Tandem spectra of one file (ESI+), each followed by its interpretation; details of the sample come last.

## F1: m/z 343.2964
**over 30%** 240.2321 [C15H30NO+ (C4H9NO2 lost)]
**5 to 30%** 132.9298, 140.9965, 148.0888, 161.1360, 170.0546, 183.1757 [C12H23O+ (C7H16N2O2 lost)], 198.1118, 222.0851, 237.0912, 241.2339, 248.1219, 256.0981, 264.1373, 281.1200, 286.8277, 331.2039, 341.3149
ID: Ion formula probably C19H39N2O3+. Likely class: Carboxylic acids and derivatives. Confidence 0.88. Eluted at 7.1 min.

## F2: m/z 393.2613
**over 30%** 133.1008 [C10H13+], 147.1166 [C11H15+], 161.1320, 215.1800 [C16H23+ (C5H15NaO5 lost)], 309.2560, 327.2669, 355.2650, 393.2607 [precursor]
**5 to 30%** 105.0697 [C8H9+], 149.1340 [C11H17+], 175.1475, 185.1328 [C14H17+], 199.1481, 201.1635, 211.1462, 213.1633, 328.2695, 337.2555
ID: Ion formula probably C21H38NaO5+. Confidence 0.50. Eluted at 7.5 min.

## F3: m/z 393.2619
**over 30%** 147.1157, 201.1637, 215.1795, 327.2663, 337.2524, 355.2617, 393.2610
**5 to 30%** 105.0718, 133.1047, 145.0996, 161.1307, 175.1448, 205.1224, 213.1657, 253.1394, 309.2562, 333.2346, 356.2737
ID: Ion formula probably C23H37O5+. A better scan would help confirm this. Eluted at 7.6 min.

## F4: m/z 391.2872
**over 30%** 145.1027 [C11H13+], 146.1049, 159.1170 [C12H15+], 201.1640 [C15H21+ (C9H18O4 lost)], 215.1810 [C16H23+ (C8H16O4 lost)], 309.2592 [C23H33+ (CH6O4 lost)], 310.2590, 337.2541 [C24H33O+ (3 H2O lost)], 355.2639 [C24H35O2+ (2 H2O lost)]
**5 to 30%** 91.0565, 131.0873 [C10H11+], 161.1336 [C12H17+], 171.1178 [C13H15+], 199.1477 [C15H19+ (C9H20O4 lost)], 213.1631 [C16H21+ (C8H18O4 lost)], 227.1797 [C17H23+ (C7H16O4 lost)], 237.1718, 389.2309
ID: Ion formula probably C24H39O4+. Likely class: Steroids and steroid derivatives. Confidence 0.84. Eluted at 7.8 min.

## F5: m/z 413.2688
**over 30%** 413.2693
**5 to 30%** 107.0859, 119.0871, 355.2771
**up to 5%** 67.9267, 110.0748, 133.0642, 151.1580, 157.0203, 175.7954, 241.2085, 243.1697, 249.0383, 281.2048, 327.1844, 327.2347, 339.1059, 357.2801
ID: Ion formula probably C24H38NaO4+. A better scan would help confirm this. Eluted at 7.9 min.

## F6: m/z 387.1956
**over 30%** 175.0167, 331.1327 [C15H24O6P+ (C4H8 lost)]
**5 to 30%** 145.1024 [C11H13+], 176.0204, 181.0274, 227.0494 [C10H12O4P+ (C9H20O2 lost)], 231.0803 [C10H16O4P+ (C9H16O2 lost)], 275.0721, 309.2580
**up to 5%** 101.0616, 121.1063, 135.1261, 147.1236, 215.1782, 227.1404, 232.0819, 237.1645, 332.1374
ID: Ion formula probably C19H32O6P+. Confidence 0.66. Eluted at 7.9 min.
Ranked candidates for C19H31O6P [M+H]+: CC(C)(C)c1ccc(OP2(=O)OCC(CO)(CO)CO2)c(C(C)(C)C)c1 (in silico) 18%; other 82%

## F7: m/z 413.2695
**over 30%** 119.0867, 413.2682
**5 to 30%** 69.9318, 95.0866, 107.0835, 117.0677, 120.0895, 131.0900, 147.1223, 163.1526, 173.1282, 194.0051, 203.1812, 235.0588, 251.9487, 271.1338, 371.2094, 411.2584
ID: Ion formula probably C24H38NaO4+. A better scan would help confirm this. Eluted at 7.9 min.

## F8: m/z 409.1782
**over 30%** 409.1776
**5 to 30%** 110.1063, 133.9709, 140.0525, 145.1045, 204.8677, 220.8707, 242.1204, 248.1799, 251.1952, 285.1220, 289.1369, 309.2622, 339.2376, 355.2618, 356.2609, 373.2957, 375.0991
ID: Ion formula probably C21H26N2NaO5+. Another ion of the same compound would help confirm this. Eluted at 7.9 min.

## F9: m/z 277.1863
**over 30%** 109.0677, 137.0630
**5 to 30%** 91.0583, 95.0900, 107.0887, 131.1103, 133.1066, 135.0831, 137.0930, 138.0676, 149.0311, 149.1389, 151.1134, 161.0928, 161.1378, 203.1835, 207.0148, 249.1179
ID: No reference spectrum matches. No confident formula. Low-mass fragments fit 149.1389 C5H17N4O+. Eluted at 8.5 min.

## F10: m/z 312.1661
**over 30%** 141.0728 [C8H13S+ (C8H13NO3 lost)], 169.0684 [C9H13OS+ (C7H13NO2 lost)], 197.0626 [C10H13O2S+ (C6H13NO lost)], 227.0743 [C11H15O3S+ (C5H11N lost)]
**5 to 30%** 103.0616, 112.0837, 131.0522 [C6H11OS+ (C10H15NO2 lost)], 138.0962, 169.0982, 169.1146, 170.0734, 173.0577, 187.1155 [C10H19OS+ (C6H7NO2 lost)], 199.0803 [C10H15O2S+ (C6H11NO lost)], 200.0778, 229.1182, 257.8205, 297.2386
ID: Ion formula probably C16H26NO3S+. Confidence 0.63. Eluted at 8.5 min.

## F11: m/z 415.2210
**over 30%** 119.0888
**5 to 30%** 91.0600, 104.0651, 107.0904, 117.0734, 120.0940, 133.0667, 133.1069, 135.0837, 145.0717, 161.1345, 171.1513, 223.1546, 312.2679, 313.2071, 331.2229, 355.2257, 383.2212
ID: Ion formula probably C23H31N2O5+. The call may need more than this one scan. Much of the strong signal is not assigned to this ion. Eluted at 8.8 min.

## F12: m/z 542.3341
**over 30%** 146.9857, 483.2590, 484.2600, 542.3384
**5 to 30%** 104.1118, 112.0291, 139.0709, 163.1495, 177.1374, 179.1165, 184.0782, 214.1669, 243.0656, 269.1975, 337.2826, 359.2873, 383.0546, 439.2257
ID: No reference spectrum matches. No confident formula. Mass differences fit C3H9N to 483.2590. Low-mass fragments fit 163.1495 C12H19+. Eluted at 8.9 min.

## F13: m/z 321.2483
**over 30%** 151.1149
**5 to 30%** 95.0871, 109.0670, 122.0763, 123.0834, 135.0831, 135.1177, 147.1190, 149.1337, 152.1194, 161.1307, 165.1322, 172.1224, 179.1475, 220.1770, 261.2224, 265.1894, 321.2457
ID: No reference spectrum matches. No confident formula. Low-mass fragments fit 95.0871 C7H11+. Eluted at 9.4 min.

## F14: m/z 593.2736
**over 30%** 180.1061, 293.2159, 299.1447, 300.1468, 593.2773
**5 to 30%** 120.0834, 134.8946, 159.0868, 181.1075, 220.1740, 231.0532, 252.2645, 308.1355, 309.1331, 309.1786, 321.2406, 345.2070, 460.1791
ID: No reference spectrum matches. No confident formula. Eluted at 9.5 min.

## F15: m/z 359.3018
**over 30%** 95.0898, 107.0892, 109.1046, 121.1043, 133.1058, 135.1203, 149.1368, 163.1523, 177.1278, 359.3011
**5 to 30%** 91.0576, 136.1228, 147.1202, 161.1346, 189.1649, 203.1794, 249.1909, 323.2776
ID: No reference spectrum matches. No confident formula. Eluted at 9.8 min.

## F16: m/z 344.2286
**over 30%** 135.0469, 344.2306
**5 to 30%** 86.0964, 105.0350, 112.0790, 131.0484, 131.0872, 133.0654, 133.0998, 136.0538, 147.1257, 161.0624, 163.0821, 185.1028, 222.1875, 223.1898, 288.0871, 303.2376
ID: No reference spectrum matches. Formula candidates: C18H34NO3S+ (71% of fragment height). Low-mass fragments fit 147.1257 C5H15N4O+, 86.0964 C5H12N+. Eluted at 9.8 min.

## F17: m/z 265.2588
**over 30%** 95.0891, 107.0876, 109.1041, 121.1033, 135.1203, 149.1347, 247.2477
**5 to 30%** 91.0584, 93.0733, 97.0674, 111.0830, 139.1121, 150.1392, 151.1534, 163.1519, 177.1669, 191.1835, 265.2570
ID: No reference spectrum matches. No confident formula. Mass differences fit H2O to 247.2477. Eluted at 10.3 min.

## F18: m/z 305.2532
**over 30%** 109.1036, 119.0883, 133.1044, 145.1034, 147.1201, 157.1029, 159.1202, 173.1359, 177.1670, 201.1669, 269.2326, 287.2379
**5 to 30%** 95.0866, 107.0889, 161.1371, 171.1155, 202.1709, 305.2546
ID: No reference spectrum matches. No confident formula. Mass differences fit 2 H2O to 269.2326. Low-mass fragments fit 95.0866 C7H11+. Eluted at 10.7 min.

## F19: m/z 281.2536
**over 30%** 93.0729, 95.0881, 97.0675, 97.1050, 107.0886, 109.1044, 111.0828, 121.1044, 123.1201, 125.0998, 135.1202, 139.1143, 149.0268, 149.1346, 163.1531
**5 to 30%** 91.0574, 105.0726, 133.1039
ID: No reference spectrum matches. No confident formula. Eluted at 10.7 min.

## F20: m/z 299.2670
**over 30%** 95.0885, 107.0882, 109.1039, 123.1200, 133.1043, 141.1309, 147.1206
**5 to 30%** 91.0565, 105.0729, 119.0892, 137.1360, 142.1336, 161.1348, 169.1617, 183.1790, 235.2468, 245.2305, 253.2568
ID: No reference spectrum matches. No confident formula. Eluted at 10.7 min.

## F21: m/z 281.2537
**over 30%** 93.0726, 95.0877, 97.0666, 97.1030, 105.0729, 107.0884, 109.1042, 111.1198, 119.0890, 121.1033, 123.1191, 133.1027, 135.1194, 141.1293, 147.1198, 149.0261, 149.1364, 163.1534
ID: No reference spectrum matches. No confident formula. Eluted at 10.7 min.

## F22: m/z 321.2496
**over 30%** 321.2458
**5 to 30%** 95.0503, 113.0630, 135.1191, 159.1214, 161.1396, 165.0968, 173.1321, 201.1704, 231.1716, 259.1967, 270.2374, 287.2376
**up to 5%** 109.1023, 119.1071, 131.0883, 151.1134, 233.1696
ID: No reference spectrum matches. No confident formula. Low-mass fragments fit 161.1396 C6H17N4O+, 119.1071 C6H15O2+, 109.1023 C8H13+. Eluted at 10.7 min.

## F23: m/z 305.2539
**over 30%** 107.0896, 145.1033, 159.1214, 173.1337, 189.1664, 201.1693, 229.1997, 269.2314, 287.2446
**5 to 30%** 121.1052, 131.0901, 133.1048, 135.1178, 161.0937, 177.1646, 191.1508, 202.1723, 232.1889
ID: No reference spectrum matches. Formula candidates: C14H33N4O3+ (48% of fragment height). Mass differences fit H2O to 287.2446, 2 H2O to 269.2314. Eluted at 10.8 min.

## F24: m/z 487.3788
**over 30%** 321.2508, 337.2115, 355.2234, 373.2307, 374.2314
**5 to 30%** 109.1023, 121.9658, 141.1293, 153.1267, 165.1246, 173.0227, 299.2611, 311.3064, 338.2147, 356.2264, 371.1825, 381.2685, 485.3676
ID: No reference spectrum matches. No confident formula. Low-mass fragments fit 141.1293 C9H17O+, 109.1023 C8H13+. Eluted at 11.0 min.

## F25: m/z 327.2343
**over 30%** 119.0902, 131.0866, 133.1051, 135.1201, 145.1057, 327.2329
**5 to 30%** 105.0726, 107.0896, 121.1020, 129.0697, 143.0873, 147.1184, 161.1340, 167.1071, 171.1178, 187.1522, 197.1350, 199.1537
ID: Ion formula probably C22H31O2+. Much of the strong signal is not assigned to this ion. Eluted at 11.7 min.

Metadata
Sample origin: Homo sapiens
Instrument: maXis
Study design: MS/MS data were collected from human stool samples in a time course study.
Method: maXis instrument, MS/MS
Material: stool
Data set: Human Stool Study from Human Stool
Keywords: Human, Time Course, Stool
